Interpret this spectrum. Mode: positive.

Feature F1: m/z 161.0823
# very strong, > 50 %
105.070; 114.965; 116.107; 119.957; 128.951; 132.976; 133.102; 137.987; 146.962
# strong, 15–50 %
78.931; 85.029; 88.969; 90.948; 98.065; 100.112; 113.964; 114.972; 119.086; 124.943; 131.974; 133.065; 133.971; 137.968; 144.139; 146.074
Reads as inorganic or metal-containing ion. A better scan would help confirm this. It comes off at 0.5 min.

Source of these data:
Source given for the study: environmental samples
Acquired on: Q Exactive
Preparation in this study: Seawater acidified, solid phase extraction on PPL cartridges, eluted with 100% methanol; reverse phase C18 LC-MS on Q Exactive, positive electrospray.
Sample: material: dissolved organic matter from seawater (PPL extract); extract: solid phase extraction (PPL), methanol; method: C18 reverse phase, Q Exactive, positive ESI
Project: Lab ETNP 2017 and 2018
